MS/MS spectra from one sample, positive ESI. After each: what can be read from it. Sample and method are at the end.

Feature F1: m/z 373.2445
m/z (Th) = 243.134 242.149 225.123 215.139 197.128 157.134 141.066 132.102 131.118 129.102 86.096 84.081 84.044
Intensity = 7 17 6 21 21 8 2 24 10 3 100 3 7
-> Tentatively Gln-Leu-Ile, CCC(C)C(NC(=O)C(CC(C)C)NC(=O)C(N)CCC(N)=O)C(=O)O or a related isomer (C17H32N4O5, [M+H]+). Elutes at 2.7 min.
Assigned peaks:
84.044: C4H6NO+
86.096: C5H12N+
131.118: C6H15N2O+
132.102: C6H14NO2+
157.134: C8H17N2O+
197.128: C10H17N2O2+
215.139: C10H19N2O3+
225.123: C11H17N2O3+
242.149: C11H20N3O3+
243.134: C11H19N2O4+

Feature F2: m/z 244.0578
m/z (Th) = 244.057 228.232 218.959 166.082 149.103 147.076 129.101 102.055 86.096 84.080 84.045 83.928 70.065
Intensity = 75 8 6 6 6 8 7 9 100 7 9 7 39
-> Ion formula C11H11NNaO4+; adduct and structure open. This ion alone may not settle the call. Elutes at 2.8 min.

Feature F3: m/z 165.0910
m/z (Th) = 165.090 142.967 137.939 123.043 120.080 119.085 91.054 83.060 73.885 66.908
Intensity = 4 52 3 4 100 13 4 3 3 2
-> Neutral losses: CH2O2 to 119.085. By mass alone: 120.080 C8H10N+, 119.085 C9H11+. Commonly read as 120.080 (phenylalanine immonium), though other structures fit. Elutes at 2.8 min.

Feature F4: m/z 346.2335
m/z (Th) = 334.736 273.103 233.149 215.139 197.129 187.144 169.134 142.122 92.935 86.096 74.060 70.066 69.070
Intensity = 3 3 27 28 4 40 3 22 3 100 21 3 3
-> Tentatively Thr-Leu-Ile, CCC(C)C(NC(=O)C(CC(C)C)NC(=O)C(N)C(C)O)C(=O)O or a related isomer (C16H31N3O5, [M+H]+). Likely class: Polypeptides. Elutes at 2.8 min.
Assigned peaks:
74.060: C3H8NO+
86.096: C5H12N+
142.122: C8H16NO+
187.144: C9H19N2O2+
197.129: C10H17N2O2+
215.139: C10H19N2O3+
233.149: C10H21N2O4+
Chance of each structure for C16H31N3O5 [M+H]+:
0.13 Thr-Ile-Ile, CCC(C)C(NC(=O)C(NC(=O)C(N)C(C)O)C(C)CC)C(=O)O
0.07 Thr-Ile-Leu, CCC(C)C(NC(=O)C(N)C(C)O)C(=O)NC(CC(C)C)C(=O)O
0.05 Thr-Leu-Ile, CCC(C)C(NC(=O)C(CC(C)C)NC(=O)C(N)C(C)O)C(=O)O
0.75 not listed

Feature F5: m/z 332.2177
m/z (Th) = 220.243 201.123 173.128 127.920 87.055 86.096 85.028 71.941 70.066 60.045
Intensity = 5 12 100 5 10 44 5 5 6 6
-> Tentatively Ser-Ile-Leu, CCC(C)C(NC(=O)C(N)CO)C(=O)NC(CC(C)C)C(=O)O or a related isomer (C15H29N3O5, [M+H]+). Elutes at 2.8 min.
Assigned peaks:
60.045: C2H6NO+
70.066: C4H8N+
85.028: C4H5O2+
86.096: C5H12N+
87.055: C3H7N2O+
173.128: C8H17N2O2+
201.123: C9H17N2O3+
Chance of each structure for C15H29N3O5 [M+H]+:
0.16 Ser-Ile-Ile, CCC(C)C(NC(=O)C(NC(=O)C(N)CO)C(C)CC)C(=O)O
0.10 Ser-Ile-Leu, CCC(C)C(NC(=O)C(N)CO)C(=O)NC(CC(C)C)C(=O)O
0.04 Ser-Leu-Leu, CC(C)CC(NC(=O)C(CC(C)C)NC(=O)C(N)CO)C(=O)O
0.04 Ser-Leu-Ile, CCC(C)C(NC(=O)C(CC(C)C)NC(=O)C(N)CO)C(=O)O
0.66 not listed

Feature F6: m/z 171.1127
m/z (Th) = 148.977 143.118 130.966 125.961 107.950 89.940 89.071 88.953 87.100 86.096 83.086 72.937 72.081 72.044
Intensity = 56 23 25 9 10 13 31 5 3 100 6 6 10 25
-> Ion C8H15N2O2+, likely [M+H]+ of C8H14N2O2; structure open. Elutes at 2.8 min.
Assigned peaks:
72.044: C3H6NO+
72.081: C4H10N+
83.086: C6H11+
86.096: C5H12N+
89.071: C3H9N2O+
143.118: C7H15N2O+
Chance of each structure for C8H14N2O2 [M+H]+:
0.10 2-methyl-5-propan-2-yl-2,5-dihydropyrazine-3,6-diol, CC1N=C(O)C(C(C)C)N=C1O
0.04 3-(2-methylpropyl)piperazine-2,5-dione, CC(C)CC1NC(=O)CNC1=O
0.86 not listed

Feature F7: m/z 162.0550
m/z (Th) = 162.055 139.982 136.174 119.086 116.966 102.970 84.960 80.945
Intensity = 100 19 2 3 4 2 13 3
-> Probably not a sample metabolite as such: magnesium adduct ion, MgC3H12N3OS+. Elutes at 2.8 min.

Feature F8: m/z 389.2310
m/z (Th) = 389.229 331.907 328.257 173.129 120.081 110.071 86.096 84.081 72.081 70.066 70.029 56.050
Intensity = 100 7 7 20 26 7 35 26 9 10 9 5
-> By mass alone: 120.081 C8H10N+, 110.071 C5H8N3+, 86.096 C5H12N+, 84.081 C5H10N+, 70.066 C4H8N+, 70.029 C3H4NO+, 56.050 C3H6N+. Commonly read as 120.081 (phenylalanine immonium), 110.071 (histidine immonium), 86.096 (leucine or isoleucine immonium), though other structures fit. Elutes at 2.8 min.

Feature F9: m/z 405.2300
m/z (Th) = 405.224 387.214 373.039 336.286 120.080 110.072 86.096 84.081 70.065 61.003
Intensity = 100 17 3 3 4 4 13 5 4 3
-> By mass alone: 120.080 C8H10N+, 86.096 C5H12N+, 84.081 C5H10N+, 70.065 C4H8N+. Commonly read as 120.080 (phenylalanine immonium), 86.096 (leucine or isoleucine immonium), 84.081 (lysine or pipecolate immonium), though other structures fit. Elutes at 2.8 min.

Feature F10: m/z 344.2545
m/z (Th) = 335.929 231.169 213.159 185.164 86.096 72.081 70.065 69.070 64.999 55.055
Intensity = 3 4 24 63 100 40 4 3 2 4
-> Tentatively Val-Leu-Ile, CCC(C)C(NC(=O)C(CC(C)C)NC(=O)C(N)C(C)C)C(=O)O or a related isomer (C17H33N3O4, [M+H]+). Likely class: Polypeptides. Elutes at 2.9 min.
Assigned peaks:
72.081: C4H10N+
86.096: C5H12N+
185.164: C10H21N2O+
213.159: C11H21N2O2+
Chance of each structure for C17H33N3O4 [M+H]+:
0.06 Val-Ile-Ile, CCC(C)C(NC(=O)C(NC(=O)C(N)C(C)C)C(C)CC)C(=O)O
0.04 Val-Ile-Leu, CCC(C)C(NC(=O)C(N)C(C)C)C(=O)NC(CC(C)C)C(=O)O
0.03 Val-Leu-Ile, CCC(C)C(NC(=O)C(CC(C)C)NC(=O)C(N)C(C)C)C(=O)O
0.87 not listed

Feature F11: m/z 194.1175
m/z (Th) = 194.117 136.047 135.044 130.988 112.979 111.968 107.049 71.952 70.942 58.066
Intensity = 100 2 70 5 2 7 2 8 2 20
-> Ion C11H16NO2+, likely [M]+ of C11H16NO2; structure open. Elutes at 2.9 min.
Assigned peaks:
58.066: C3H8N+
135.044: C8H7O2+
194.117: C11H16NO2+ precursor
Chance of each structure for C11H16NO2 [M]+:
0.48 (4-carboxyphenyl)methyl-trimethylazanium, C[N+](C)(C)Cc1ccc(C(=O)O)cc1
0.03 (3-carboxyphenyl)methyl-trimethylazanium, C[N+](C)(C)Cc1cccc(C(=O)O)c1
0.49 not listed

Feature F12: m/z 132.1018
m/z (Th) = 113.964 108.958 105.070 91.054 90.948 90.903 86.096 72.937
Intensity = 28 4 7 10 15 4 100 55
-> Ion C6H14NO2+, likely [M+H]+ of C6H13NO2; structure open. Much of the strong signal is not assigned to this ion. Elutes at 3.0 min.

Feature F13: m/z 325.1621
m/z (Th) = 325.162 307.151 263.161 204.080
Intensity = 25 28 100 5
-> Ion formula probably C15H26NaO6+. Elutes at 3.0 min.
Assigned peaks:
263.161: C14H24NaO3+
307.151: C15H24NaO5+
325.162: C15H26NaO6+ precursor

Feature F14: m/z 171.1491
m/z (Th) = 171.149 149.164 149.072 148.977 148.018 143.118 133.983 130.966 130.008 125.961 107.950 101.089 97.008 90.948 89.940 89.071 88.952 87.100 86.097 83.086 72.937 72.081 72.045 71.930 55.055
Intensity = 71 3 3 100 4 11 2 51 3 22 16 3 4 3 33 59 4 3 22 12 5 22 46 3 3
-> Ion formula probably C9H19N2O+. Elutes at 3.0 min.

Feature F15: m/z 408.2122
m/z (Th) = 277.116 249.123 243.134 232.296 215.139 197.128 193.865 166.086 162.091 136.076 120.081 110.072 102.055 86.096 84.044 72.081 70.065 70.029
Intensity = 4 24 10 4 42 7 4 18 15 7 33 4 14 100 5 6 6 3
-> Tentatively Glu-Ile-Phe, CCC(C)C(NC(=O)C(N)CCC(=O)O)C(=O)NC(Cc1ccccc1)C(=O)O or a related isomer (C20H29N3O6, [M+H]+). Elutes at 3.0 min.
Assigned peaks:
70.065: C4H8N+
72.081: C4H10N+
84.044: C4H6NO+
86.096: C5H12N+
102.055: C4H8NO2+
120.081: C8H10N+
136.076: C8H10NO+
162.091: C10H12NO+
166.086: C9H12NO2+
197.128: C10H17N2O2+
215.139: C10H19N2O3+
243.134: C11H19N2O4+
249.123: C13H17N2O3+
Chance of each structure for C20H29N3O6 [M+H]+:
0.10 Glu-Phe-Ile, CCC(C)C(NC(=O)C(Cc1ccccc1)NC(=O)C(N)CCC(=O)O)C(=O)O
0.07 Glu-Ile-Phe, CCC(C)C(NC(=O)C(N)CCC(=O)O)C(=O)NC(Cc1ccccc1)C(=O)O
0.83 not listed

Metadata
Organism or sample type: Rattus
Acquired on: Q Exactive
Preparation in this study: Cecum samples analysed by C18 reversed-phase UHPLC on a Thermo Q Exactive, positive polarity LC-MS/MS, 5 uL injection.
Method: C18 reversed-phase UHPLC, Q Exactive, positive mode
Material: cecum
Dataset: SEED - Rat Cecum
